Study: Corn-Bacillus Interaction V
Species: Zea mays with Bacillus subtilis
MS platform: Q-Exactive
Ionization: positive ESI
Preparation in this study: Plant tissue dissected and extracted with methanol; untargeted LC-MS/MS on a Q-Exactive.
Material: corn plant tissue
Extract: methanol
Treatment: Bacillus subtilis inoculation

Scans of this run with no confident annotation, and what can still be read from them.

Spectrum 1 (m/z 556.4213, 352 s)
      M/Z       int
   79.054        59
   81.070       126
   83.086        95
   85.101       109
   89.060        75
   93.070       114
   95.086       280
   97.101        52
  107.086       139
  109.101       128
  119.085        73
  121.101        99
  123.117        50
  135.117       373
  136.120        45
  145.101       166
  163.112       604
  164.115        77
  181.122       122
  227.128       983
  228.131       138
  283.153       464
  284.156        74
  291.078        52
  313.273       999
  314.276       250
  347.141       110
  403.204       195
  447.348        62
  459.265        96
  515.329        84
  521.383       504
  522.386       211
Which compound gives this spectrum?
Mass differences fit H2O + NH3 to 521.383. Fragments with one fitting formula: 145.101 C11H13+, 135.117 C10H15+, 119.085 C9H11+, 109.101 C8H13+, 107.086 C8H11+, 97.101 C7H13+, 95.086 C7H11+, 93.070 C7H9+, 89.060 C4H9O2+, 85.101 C6H13+, 83.086 C6H11+, 81.070 C6H9+, 79.054 C6H7+. Formula candidates: C31H58NO7+ (score 0.42, explains 79%). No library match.

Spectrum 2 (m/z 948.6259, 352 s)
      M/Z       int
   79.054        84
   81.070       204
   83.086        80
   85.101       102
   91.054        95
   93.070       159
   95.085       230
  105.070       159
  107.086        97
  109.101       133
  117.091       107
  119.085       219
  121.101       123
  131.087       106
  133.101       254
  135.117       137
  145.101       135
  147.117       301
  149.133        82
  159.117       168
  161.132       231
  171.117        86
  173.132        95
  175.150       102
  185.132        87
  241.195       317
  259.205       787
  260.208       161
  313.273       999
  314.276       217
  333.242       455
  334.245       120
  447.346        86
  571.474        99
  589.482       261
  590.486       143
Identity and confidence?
Fragments with one fitting formula: 173.132 C13H17+, 171.117 C13H15+, 161.132 C12H17+, 159.117 C12H15+, 149.133 C11H17+, 147.117 C11H15+, 145.101 C11H13+, 135.117 C10H15+, 119.085 C9H11+, 109.101 C8H13+, 107.086 C8H11+, 105.070 C8H9+, 95.085 C7H11+, 93.070 C7H9+, 91.054 C7H7+, 85.101 C6H13+, 83.086 C6H11+, 81.070 C6H9+, 79.054 C6H7+. Formula: undetermined. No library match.

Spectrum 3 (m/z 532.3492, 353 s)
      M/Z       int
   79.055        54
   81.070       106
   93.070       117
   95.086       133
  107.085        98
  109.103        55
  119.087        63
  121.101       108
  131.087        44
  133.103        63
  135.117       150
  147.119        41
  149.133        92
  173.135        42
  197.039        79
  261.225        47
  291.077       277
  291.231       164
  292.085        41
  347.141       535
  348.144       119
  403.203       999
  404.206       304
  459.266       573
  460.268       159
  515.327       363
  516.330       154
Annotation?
Fragments with one fitting formula: 149.133 C11H17+, 135.117 C10H15+, 107.085 C8H11+, 95.086 C7H11+, 93.070 C7H9+, 81.070 C6H9+, 79.055 C6H7+. Formula: undetermined. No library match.

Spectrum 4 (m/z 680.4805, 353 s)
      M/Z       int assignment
  327.077       176 C18H16O4P+
  383.141       435 C22H24O4P+
  384.144       115
  439.203       690 C26H32O4P+
  440.206       205
  495.266       999 C30H40O4P+
  496.269       399
  497.273        50
  551.328       504 C34H48O4P+
  552.331       221
  607.391       514 C38H56O4P+ loss of C4H11N
  608.394       254
  609.397        44
  663.453       308 C42H64O4P+ loss of NH3
  664.457       171 C42H65O4P+•
Annotation?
Likely Tris(2,4-di-tert-butylphenyl)phosphate, CC(C)(C)c1ccc(OP(=O)(Oc2ccc(C(C)(C)C)cc2C(C)(C)C)Oc2ccc(C(C)(C)C)cc2C(C)(C)C)c(C(C)(C)C)c1 (C42H63O4P, [M+NH4]+). Confidence 0.85.
Ranked candidates for C42H63O4P [M+NH4]+: Tris(2,4-di-tert-butylphenyl)phosphate, CC(C)(C)c1ccc(OP(=O)(Oc2ccc(C(C)(C)C)cc2C(C)(C)C)Oc2ccc(C(C)(C)C)cc2C(C)(C)C)c(C(C)(C)C)c1 0.85; none of these 0.15

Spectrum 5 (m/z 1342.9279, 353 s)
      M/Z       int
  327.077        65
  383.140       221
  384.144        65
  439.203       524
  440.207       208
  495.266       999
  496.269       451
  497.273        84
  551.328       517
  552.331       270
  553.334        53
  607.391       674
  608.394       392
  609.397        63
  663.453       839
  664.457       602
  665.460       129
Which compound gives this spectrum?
Tentative composition C84H130NO8P2+. This ion alone may not settle the call. Some main peaks are unassigned, so the spectrum may be mixed.

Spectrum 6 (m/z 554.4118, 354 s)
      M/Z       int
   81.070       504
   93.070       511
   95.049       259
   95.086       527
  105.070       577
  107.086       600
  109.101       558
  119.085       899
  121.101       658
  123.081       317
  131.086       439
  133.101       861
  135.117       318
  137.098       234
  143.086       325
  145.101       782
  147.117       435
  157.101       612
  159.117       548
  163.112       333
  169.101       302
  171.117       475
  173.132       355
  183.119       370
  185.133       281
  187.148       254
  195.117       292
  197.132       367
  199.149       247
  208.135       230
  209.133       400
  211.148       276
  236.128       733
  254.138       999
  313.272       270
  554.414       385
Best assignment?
Fragments with one fitting formula: 173.132 C13H17+, 171.117 C13H15+, 169.101 C13H13+, 163.112 C11H15O+, 159.117 C12H15+, 157.101 C12H13+, 147.117 C11H15+, 145.101 C11H13+, 143.086 C11H11+, 135.117 C10H15+, 131.086 C10H11+, 119.085 C9H11+, 109.101 C8H13+, 107.086 C8H11+, 105.070 C8H9+, 95.086 C7H11+, 93.070 C7H9+, 81.070 C6H9+. Formula: undetermined. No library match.

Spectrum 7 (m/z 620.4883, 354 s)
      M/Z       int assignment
   79.054       182   C6H7+
   81.070       235   C6H9+
   83.086       125  C6H11+
   91.054       142   C7H7+
   93.070       220   C7H9+
   95.085       215  C7H11+
   97.065       171  C6H9O+
   97.101       255  C7H13+
  105.070       211   C8H9+
  107.085       671  C8H11+
  109.101       150  C8H13+
  119.086       195  C9H11+
  121.101       191
  125.096       370 C8H13O+
  131.085       142 C10H11+
  133.101       275
  135.080       112 C9H11O+
  135.117       131 C10H15+
  145.101       240 C11H13+
  147.117       230 C11H15+
  149.096       153 C10H13O+
  153.091        82 C9H13O2+
  159.117       168 C12H15+
  161.133       101 C12H17+
  163.112        97 C11H15O+
  171.117        80 C13H15+
  173.133       128 C13H17+
  203.128       364 C10H19O4+
  239.179       125 C18H23+
  257.190       227 C18H25O+
  275.200       999 C18H27O2+
  276.203       232
  289.215       335 C19H29O2+
  290.219        82
  307.226       266 C19H31O3+
  447.347        88 C28H47O4+
What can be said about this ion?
Tentative composition C37H66NO6+. Confidence 0.56.

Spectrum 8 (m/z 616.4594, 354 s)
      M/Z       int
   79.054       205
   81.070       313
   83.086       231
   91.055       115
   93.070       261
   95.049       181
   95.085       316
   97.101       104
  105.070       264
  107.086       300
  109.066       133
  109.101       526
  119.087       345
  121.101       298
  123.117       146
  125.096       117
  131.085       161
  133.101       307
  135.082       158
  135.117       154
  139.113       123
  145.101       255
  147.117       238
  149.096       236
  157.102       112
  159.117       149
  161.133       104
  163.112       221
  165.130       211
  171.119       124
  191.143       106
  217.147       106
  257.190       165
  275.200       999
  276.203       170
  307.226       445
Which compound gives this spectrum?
Fragments with one fitting formula: 161.133 C12H17+, 159.117 C12H15+, 157.102 C12H13+, 147.117 C11H15+, 145.101 C11H13+, 135.117 C10H15+, 131.085 C10H11+, 123.117 C9H15+, 109.101 C8H13+, 107.086 C8H11+, 105.070 C8H9+, 97.101 C7H13+, 95.085 C7H11+, 93.070 C7H9+, 83.086 C6H11+, 81.070 C6H9+, 79.054 C6H7+. Formula candidates: C37H62NO6+ (score 0.19, explains 87%). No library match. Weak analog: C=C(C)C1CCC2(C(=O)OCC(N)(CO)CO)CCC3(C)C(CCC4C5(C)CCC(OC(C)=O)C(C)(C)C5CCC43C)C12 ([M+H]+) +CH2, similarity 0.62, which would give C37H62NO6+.

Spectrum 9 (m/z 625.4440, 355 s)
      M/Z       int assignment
   81.071        56   C6H9+
   89.061        59
   95.086        71  C7H11+
  105.071        41   C8H9+
  107.086        40  C8H11+
  119.087        49
  121.101        79
  145.028       261 C9H5O2+
  145.103        43
  167.109        73
  177.055       999 C10H9O3+
  178.058       253
  233.156        40
  311.298        49
  329.214        54
  347.219       633 C19H32NaO4+
  348.223       171
  625.444       802 precursor
Best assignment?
C37H62NaO6+; most likely C37H62O6 as [M+Na]+. No structure assigned. Confidence 0.71.

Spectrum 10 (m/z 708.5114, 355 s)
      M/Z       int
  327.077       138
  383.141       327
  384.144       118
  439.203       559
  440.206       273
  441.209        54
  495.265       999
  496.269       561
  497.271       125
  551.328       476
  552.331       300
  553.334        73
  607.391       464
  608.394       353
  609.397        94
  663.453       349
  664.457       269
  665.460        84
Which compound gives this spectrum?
Mass differences fit C2H7N to 663.453. Formula candidates: C37H76NO7P2+ (score 0.13, explains 85%). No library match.

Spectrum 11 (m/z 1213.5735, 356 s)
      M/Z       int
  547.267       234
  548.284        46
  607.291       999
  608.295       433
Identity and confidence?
Tentative composition C72H77N8O10+. Some main peaks are unassigned, so the spectrum may be mixed.

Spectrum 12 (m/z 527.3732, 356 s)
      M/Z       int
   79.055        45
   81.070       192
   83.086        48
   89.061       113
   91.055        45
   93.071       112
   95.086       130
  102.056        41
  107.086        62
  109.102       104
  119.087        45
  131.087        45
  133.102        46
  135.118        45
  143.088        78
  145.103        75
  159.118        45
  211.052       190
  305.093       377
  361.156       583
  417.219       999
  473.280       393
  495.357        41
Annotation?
Tentative composition C33H51O5+. This scan alone may not settle the call. Some main peaks are unassigned, so the spectrum may be mixed.

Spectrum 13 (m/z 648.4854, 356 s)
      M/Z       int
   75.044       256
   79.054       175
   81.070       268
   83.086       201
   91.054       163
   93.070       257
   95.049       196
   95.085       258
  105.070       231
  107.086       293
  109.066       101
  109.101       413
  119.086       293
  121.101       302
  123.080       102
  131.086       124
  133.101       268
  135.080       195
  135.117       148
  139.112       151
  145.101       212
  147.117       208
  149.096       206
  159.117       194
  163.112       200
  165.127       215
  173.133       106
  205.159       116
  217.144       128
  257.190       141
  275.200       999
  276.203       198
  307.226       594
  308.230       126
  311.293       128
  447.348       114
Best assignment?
Fragments with one fitting formula: 173.133 C13H17+, 159.117 C12H15+, 147.117 C11H15+, 145.101 C11H13+, 135.117 C10H15+, 131.086 C10H11+, 119.086 C9H11+, 109.101 C8H13+, 107.086 C8H11+, 105.070 C8H9+, 95.085 C7H11+, 93.070 C7H9+, 91.054 C7H7+, 83.086 C6H11+, 81.070 C6H9+, 79.054 C6H7+, 75.044 C3H7O2+. Formula candidates: C38H66NO7+ (score 0.40, explains 96%); C35H70NO7S+ (score 0.09, explains 96%). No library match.

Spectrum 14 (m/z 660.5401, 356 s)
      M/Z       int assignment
   79.054       145   C6H7+
   81.070       406   C6H9+
   83.086       249  C6H11+
   93.070       263   C7H9+
   95.085       399  C7H11+
   97.101       191  C7H13+
  105.071       135
  107.086       192  C8H11+
  109.101       502  C8H13+
  119.086       162  C9H11+
  121.101       189
  133.101       215
  135.117       150 C10H15+
  149.133       134 C11H17+
  151.112       148 C10H15O+
  173.119       137 C12H15N+•
  227.131       157 C15H17NO+•
  229.143       490 C12H21O4+
  269.174       171 C15H25O4+
  277.220       153
  285.086       258
  313.081       305
  313.273       999 C19H37O3+
  314.276       223
  331.092       424
  332.096       255
  335.259       198 C21H35O3+
  351.253       164 C21H35O4+
  381.129       324
  382.133       201
  383.115       191
  447.348       137
  467.373       508
  468.378       197
  507.405       398
  508.407       192
Annotation?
Tentative composition C37H74NO8+.

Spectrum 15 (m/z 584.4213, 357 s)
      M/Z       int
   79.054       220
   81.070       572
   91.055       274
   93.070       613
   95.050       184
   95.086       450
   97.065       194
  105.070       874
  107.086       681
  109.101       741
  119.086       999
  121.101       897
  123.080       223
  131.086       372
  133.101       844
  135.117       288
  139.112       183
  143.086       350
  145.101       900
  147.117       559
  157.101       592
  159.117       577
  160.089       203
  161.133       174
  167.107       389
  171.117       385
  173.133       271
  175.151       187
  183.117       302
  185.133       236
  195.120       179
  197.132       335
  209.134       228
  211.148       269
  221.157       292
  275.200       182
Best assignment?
Fragments with one fitting formula: 173.133 C13H17+, 171.117 C13H15+, 161.133 C12H17+, 159.117 C12H15+, 157.101 C12H13+, 147.117 C11H15+, 145.101 C11H13+, 143.086 C11H11+, 135.117 C10H15+, 131.086 C10H11+, 119.086 C9H11+, 109.101 C8H13+, 107.086 C8H11+, 105.070 C8H9+, 95.086 C7H11+, 95.050 C6H7O+, 93.070 C7H9+, 91.055 C7H7+, 81.070 C6H9+, 79.054 C6H7+. Formula: undetermined. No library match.

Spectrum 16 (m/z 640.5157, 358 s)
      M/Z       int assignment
   79.055       154   C6H7+
   81.071       210   C6H9+
   83.050        64  C5H7O+
   83.086       171  C6H11+
   85.102        89  C6H13+
   93.071       195   C7H9+
   95.086       280  C7H11+
   97.102        69  C7H13+
  105.071       147   C8H9+
  107.087       185
  109.102       213  C8H13+
  117.071        64
  119.087       231
  121.101       358
  131.087       161
  133.103       164
  135.118        65
  139.113        68
  145.103       250
  147.118        90
  149.097       117 C10H13O+
  157.103        75
  159.119        88
  167.108        59
  173.134        69
  185.134        79
  199.150        73
  217.162       144
  241.143       960 C13H21O4+
  242.149        77
  275.204        90
  313.273       999 C19H37O3+
  314.282       304
  479.373       972 C29H51O5+
  480.377       382
  587.477       170
What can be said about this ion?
Tentative composition C37H70NO7+. Confidence 0.56.
Ranked candidates for C37H66O7 [M+NH4]+: Bullatacinone, CCCCCCCCCCC(O)C1CCC(C2CCC(C(O)CCCCCCCCCCC3CC(CC(C)=O)C(=O)O3)O2)O1 0.20; gigantetronenin, CCCCCCCCCCCCC=CCCC(O)C(O)CCC(O)C1CCC(CCCCCC(O)CC2=CC(C)OC2=O)O1 0.04; none of these 0.76
